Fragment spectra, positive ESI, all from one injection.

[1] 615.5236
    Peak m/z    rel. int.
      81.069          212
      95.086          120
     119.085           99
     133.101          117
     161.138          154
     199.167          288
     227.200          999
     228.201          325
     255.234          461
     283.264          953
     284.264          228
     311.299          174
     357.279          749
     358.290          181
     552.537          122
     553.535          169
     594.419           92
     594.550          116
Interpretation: By mass alone: 133.101 C10H13+, 119.085 C9H11+, 95.086 C7H11+. No confident formula. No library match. It comes off at 9.1 min.

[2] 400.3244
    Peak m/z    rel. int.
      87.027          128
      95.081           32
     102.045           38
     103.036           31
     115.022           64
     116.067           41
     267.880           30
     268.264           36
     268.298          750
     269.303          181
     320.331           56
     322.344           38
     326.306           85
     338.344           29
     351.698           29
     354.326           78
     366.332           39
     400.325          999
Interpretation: Candidate ion formulas, none certain: C23H46NO2S+ (42% of fragment height). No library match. It comes off at 7.6 min.

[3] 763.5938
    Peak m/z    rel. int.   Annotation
     199.168           12
     227.200          999  C14H27O2+
     228.204          160
     255.232          998  C16H31O2+
     256.235          176
     257.238           15
     283.262           12
Interpretation: Best ion formula, uncertain: C42H83O11+. Another ion of the same compound would help confirm this. (p = 0.74). It comes off at 7.9 min.

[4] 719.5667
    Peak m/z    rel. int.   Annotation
     227.200          975  C14H27O2+
     228.204          135
     229.206           10
     255.232          999  C16H31O2+
     256.235          158
     257.236           16
Interpretation: Best ion formula, uncertain: C40H79O10+. Another ion of the same compound would help confirm this. (p = 0.50). It comes off at 8.1 min.

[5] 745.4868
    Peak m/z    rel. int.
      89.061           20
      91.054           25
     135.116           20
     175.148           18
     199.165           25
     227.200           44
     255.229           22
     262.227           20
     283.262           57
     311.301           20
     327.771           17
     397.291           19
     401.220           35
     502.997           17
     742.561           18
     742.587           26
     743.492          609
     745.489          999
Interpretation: Best ion formula, uncertain: C38H74KO11+. Another ion of the same compound would help confirm this. It comes off at 7.0 min.

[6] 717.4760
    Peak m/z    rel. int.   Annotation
      87.041            7
      89.060            9    C4H9O2+
     143.106            9   C8H15O2+
     144.110            9
     171.137           17  C10H19O2+
     172.140           10
     199.167           11  C12H23O2+
     200.173           18
     227.200           22  C14H27O2+
     283.262           21  C18H35O2+
     284.262           11
     309.277           28
     545.335            7
     573.375            6
     714.533           11
     715.463           26
     715.527            6
     717.477          999 C36H70NaO12+ precursor
Interpretation: Best ion formula, uncertain: C36H70NaO12+. The call may need more than this one scan. (p = 0.55). It comes off at 5.8 min.
Structure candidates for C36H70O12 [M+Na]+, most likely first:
  CCCCCCCCCCCCCCCCCC(=O)OCCOCCOCCOCCOCCOCCOCCOCCOCC(=O)O, p=20%
  not listed, p=80%

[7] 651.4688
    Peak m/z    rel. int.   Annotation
      89.060           41    C4H9O2+
      95.086           31
     133.086           65   C6H13O3+
     143.106           23
     171.138          999  C10H19O2+
     172.142           98
     177.114           35
     199.169          950  C12H23O2+
     200.172          101
     215.164           21
     283.263           28
     309.278          999  C20H37O2+
     310.281          173
     311.289           20
     441.358           26
     635.473           85
     636.472           26
     649.395           20
Interpretation: Ion C34H67O11+, likely [M+H]+ of C34H66O11; structure open. (p = 0.74). It comes off at 5.9 min.
Structure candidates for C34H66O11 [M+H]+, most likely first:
  CCCCCCCCCC(=O)OCCOCCOCCOCCOCCOCCOCCOCCOC(=O)CCCCCCC, p=19%
  CCCCCCCCC=CCCCCCCCC(=O)OCCOCCOCCOCCOCCOCCOCCOCCOO (in silico), p=3%
  CCCCCCC(O)CC=CCCCCCCCC(=O)OCCOCCOCCOCCOCCOCCOCCOCCO (in silico), p=3%
  not listed, p=75%

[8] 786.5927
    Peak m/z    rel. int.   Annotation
      89.059           64    C4H9O2+
     133.085           74   C6H13O3+
     143.106           14
     171.137           46  C10H19O2+
     177.111           41   C8H17O4+
     199.169           12
     221.136           21
     227.202           33
     255.234           13
     311.294          999  C20H39O2+
     312.297          176
     313.302           29
     443.373           16
     725.542           64 C38H77O12+ (C2H7NO lost)
     726.548           25
     769.568           23
     784.577           21
     786.595           93 C40H84NO13+ precursor
Interpretation: Tentatively CCCCCCCCCCCCCCCCCC(=O)OCCOCCOCCOCCOCCOCCOCCOCCOCCOCCOCCO or a related isomer (C40H80O13, [M+NH4]+). Class: Fatty Acyls. (p = 0.54). It comes off at 6.3 min.
Structure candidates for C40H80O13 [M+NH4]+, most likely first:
  CCCCCCCCCCCCCCCCCC(=O)OCCOCCOCCOCCOCCOCCOCCOCCOCCOCCOCCO, p=54%
  not listed, p=46%

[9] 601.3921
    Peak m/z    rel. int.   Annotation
      89.060           12    C4H9O2+
     133.084            7
     227.203            6
     275.108            6 C10H20NaO7+
     287.149            7  C14H23O6+
     305.159            7  C14H25O7+
     311.293            9  C20H39O2+
     319.135           19 C12H24NaO8+
     345.157            7
     346.156            6
     363.162           59
     543.384           61
     544.388           12
     557.365           11
     573.368            6
     598.406            8
     599.416            7
     601.393          999 C30H58NaO10+ precursor
Interpretation: Likely CCCCCCCCCCCCCCCC(=O)OCCOCCOCCOCCOCCOCCOCC(=O)O or a close isomer (C30H58O10, [M+Na]+). (p = 0.72). It comes off at 5.8 min.
Structure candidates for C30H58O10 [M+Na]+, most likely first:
  CCCCCCCCCCCCCCCC(=O)OCCOCCOCCOCCOCCOCCOCC(=O)O, p=72%
  not listed, p=28%

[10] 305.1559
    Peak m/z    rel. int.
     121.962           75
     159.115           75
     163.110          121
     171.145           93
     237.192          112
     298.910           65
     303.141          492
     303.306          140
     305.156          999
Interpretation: Candidate ion formulas, none certain: C18H25O2S+ (46% of fragment height). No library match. It comes off at 11.6 min.

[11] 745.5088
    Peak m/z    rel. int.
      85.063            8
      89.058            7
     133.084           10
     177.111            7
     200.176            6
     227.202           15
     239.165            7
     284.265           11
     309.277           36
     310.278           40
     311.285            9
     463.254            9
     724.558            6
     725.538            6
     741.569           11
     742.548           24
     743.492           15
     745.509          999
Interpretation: Best ion formula, uncertain: C38H74NaO12+. It comes off at 5.8 min.

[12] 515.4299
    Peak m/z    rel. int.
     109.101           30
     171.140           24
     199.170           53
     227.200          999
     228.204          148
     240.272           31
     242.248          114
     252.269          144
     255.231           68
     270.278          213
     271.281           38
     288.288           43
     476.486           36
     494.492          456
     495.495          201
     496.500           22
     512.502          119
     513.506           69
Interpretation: Best ion formula, uncertain: C30H59O6+. Some main peaks are unassigned, so the spectrum may be mixed. It comes off at 8.3 min.

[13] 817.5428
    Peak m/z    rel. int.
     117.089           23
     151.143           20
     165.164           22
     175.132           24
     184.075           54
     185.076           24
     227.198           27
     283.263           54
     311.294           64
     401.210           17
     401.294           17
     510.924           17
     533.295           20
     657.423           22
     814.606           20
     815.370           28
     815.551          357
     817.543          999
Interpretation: Best ion formula, uncertain: C42H82KO12+. Another ion of the same compound would help confirm this. It comes off at 7.4 min.

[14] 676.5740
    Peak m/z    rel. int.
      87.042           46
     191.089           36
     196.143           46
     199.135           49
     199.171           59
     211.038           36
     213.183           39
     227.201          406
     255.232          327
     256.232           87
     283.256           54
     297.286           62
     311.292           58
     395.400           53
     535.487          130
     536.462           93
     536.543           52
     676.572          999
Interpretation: No confident formula. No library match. It comes off at 8.4 min.

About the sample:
Organism or sample type: Homo sapiens
Acquired on: maXis
Preparation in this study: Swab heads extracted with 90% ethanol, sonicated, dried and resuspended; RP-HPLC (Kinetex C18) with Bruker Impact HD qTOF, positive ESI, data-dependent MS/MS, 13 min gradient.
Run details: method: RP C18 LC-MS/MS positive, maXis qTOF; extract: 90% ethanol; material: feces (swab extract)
Project: AMG 500 antibiotics 09222016
Keywords: Fecal, American Gut, antibiotic
Accession: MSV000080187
